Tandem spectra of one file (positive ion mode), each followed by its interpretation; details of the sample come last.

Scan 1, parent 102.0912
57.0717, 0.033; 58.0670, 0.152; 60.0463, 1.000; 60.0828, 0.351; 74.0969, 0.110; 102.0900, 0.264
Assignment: Best ion formula, uncertain: C5H12NO+. Much of the strong signal is not assigned to this ion. tR 731 s.

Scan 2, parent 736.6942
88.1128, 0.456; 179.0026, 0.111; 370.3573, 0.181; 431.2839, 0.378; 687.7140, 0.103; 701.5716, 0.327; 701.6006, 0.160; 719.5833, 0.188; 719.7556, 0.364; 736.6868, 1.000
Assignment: Low-mass fragments fit 88.1128 C5H14N+. tR 643 s.

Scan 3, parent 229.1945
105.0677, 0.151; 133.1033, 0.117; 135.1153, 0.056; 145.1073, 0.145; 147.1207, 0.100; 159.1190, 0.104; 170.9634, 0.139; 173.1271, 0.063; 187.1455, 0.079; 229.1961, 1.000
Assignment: Best ion formula, uncertain: C17H25+. This scan alone may not settle the call. tR 654 s.

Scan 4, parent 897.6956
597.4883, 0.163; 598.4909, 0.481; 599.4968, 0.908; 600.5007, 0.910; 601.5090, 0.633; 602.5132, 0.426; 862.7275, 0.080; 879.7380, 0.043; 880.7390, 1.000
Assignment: The ion is C57H94NaO6+. Another ion of the same compound would help confirm this. tR 589 s.

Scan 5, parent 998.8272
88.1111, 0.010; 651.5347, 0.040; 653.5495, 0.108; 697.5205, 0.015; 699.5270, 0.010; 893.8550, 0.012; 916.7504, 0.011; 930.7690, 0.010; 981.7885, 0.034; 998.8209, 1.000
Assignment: Low-mass fragments fit 88.1111 C5H14N+. tR 616 s.

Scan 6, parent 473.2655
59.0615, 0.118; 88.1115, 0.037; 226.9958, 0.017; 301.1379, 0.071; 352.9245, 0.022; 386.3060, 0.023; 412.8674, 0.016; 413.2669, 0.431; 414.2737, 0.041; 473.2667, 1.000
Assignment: Low-mass fragments fit 88.1115 C5H14N+. Formula candidates: C26H37N2O6+ (43% of fragment height). tR 681 s.

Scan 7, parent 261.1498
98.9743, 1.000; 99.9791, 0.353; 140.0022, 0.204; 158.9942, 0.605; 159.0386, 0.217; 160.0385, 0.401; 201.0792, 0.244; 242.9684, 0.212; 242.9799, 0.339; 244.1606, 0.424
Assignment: Best ion formula, uncertain: C16H21O3+. Another ion of the same compound would help confirm this. tR 673 s.

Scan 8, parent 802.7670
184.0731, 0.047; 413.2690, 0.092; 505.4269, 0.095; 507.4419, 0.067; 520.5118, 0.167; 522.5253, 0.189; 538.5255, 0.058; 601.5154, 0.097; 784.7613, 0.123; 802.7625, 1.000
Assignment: Best ion formula, uncertain: C52H100NO4+. This scan alone may not settle the call. tR 570 s.

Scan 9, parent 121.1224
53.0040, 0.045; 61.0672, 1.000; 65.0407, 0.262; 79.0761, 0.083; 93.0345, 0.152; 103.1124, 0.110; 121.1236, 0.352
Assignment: Best ion formula, uncertain: C6H17O2+. Much of the strong signal is not assigned to this ion. tR 672 s.

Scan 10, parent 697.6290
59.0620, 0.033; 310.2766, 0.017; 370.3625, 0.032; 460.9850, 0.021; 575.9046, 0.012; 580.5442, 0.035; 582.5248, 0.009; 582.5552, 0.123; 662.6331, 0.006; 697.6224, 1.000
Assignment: Reads as inorganic or metal-containing ion. tR 568 s.

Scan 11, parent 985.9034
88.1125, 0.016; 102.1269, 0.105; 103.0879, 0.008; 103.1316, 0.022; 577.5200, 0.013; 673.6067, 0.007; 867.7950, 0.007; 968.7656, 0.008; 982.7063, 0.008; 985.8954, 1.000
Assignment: Best ion formula, uncertain: C63H118NO6+. The selected precursor is its M+1 isotope peak. tR 628 s.

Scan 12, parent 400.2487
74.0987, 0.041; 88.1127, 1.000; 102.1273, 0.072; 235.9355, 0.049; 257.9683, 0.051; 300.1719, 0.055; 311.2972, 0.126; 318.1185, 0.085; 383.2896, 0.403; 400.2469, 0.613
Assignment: Low-mass fragments fit 102.1273 C6H16N+, 88.1127 C5H14N+. tR 568 s.

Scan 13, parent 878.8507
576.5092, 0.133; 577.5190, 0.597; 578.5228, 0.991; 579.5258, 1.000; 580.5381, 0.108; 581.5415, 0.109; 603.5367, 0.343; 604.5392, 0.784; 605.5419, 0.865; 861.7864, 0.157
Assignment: Best ion formula, uncertain: C56H112NO5+. tR 635 s.

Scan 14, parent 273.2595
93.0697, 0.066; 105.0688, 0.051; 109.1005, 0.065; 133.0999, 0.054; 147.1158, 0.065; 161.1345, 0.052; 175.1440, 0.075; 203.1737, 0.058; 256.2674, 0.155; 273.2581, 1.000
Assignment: Best ion formula, uncertain: C20H33+. tR 654 s.

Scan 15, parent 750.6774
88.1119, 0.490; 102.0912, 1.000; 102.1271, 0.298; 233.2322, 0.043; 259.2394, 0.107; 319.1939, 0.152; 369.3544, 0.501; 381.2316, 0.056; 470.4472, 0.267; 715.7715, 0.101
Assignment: Low-mass fragments fit 102.1271 C6H16N+, 88.1119 C5H14N+. tR 640 s.

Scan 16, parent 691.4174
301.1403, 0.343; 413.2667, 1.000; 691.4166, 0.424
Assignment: Best ion formula, uncertain: C40H60NaO8+. tR 726 s.
Peak formulas, by exact mass: 691.4166 C40H60NaO8+ precursor; 301.1403 C16H22NaO4+

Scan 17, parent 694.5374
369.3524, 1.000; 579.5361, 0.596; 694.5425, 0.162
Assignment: Likely the lipid PA 34:0 (C37H73O8P, [M+NH4]+). Another ion of the same compound would help confirm this. tR 658 s.
Peak formulas, by exact mass: 694.5425 C37H77NO8P+ precursor; 369.3524 C27H45+

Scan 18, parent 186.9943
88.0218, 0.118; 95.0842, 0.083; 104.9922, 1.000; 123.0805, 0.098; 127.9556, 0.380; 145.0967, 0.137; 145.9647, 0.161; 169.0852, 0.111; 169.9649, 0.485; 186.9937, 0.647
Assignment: Not annotated. tR 678 s.

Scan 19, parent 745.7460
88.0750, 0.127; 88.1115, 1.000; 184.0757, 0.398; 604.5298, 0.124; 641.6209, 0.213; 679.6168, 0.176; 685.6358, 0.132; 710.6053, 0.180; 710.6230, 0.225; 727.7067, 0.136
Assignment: Low-mass fragments fit 88.1115 C5H14N+, 88.0750 C4H10NO+. tR 556 s.

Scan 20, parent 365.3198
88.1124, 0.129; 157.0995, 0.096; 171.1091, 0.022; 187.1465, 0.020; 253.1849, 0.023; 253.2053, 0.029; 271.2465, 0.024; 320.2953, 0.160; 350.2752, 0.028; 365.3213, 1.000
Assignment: Neutral losses: CH3NO to 320.2953. Low-mass fragments fit 88.1124 C5H14N+. tR 619 s.

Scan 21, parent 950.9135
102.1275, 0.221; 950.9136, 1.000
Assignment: Best ion formula, uncertain: C60H120NO6+. This scan alone may not settle the call. tR 651 s.

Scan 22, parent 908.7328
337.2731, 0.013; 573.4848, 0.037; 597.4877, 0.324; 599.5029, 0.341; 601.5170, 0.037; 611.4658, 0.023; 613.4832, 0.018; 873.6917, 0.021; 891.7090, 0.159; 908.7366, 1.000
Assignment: Likely formula C57H94O7 ([M+NH4]+, ion C57H98NO7+). Likely class: Glycerolipids. tR 561 s.
Peak formulas, by exact mass: 908.7366 C57H98NO7+ precursor; 891.7090 C57H95O7+ loss of NH3; 873.6917 C57H93O6+ loss of H2O + NH3; 613.4832 C39H65O5+; 611.4658 C39H63O5+; 601.5170 C39H69O4+; 599.5029 C39H67O4+; 597.4877 C39H65O4+; 573.4848 C37H65O4+

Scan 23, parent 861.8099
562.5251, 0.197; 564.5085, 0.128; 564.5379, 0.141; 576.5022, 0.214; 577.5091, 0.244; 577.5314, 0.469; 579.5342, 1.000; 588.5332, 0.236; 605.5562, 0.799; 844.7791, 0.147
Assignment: Best ion formula, uncertain: C55H106NO5+. The selected precursor is its M+1 isotope peak. tR 648 s.

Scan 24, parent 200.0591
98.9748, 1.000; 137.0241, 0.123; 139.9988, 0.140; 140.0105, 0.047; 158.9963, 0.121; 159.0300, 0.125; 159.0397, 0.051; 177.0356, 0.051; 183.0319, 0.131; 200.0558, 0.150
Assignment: Likely calcium adduct ion: CaC7H14NO3+. tR 675 s.

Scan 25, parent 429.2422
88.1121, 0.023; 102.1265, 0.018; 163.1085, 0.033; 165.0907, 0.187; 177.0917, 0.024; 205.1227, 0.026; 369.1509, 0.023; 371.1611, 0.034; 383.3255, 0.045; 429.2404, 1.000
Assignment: Low-mass fragments fit 88.1121 C5H14N+. tR 683 s.

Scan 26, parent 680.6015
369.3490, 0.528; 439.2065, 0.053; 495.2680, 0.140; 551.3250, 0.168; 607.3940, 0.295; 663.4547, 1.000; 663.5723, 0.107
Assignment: The ion is C45H78NO3+. This scan alone may not settle the call. Much of the strong signal is not assigned to this ion. tR 598 s.

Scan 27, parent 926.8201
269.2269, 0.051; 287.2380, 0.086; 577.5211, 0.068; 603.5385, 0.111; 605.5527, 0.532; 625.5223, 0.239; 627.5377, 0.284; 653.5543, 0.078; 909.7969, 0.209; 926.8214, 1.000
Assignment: The ion is C59H108NO6+. tR 632 s.

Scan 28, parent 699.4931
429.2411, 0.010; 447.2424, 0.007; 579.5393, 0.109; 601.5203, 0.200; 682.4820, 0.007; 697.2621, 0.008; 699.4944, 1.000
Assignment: Best ion formula, uncertain: C37H73NaO8P+. This scan alone may not settle the call. tR 690 s.

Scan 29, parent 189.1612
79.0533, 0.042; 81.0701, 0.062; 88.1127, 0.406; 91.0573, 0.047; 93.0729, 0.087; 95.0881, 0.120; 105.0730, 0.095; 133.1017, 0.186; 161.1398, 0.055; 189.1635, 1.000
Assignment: Low-mass fragments fit 88.1127 C5H14N+, 81.0701 C6H9+, 79.0533 C6H7+. tR 642 s.

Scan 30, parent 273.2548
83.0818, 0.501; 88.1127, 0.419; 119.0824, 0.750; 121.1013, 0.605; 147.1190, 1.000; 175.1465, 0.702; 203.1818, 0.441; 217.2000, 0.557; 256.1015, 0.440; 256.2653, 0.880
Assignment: Low-mass fragments fit 88.1127 C5H14N+. tR 639 s.

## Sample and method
Source: Homo sapiens
Neuropathy: Neuropathy
Clinical group: Pre-diabetic
Material: plasma
Method: reversed-phase LC-MS QTOF positive mode
Dataset: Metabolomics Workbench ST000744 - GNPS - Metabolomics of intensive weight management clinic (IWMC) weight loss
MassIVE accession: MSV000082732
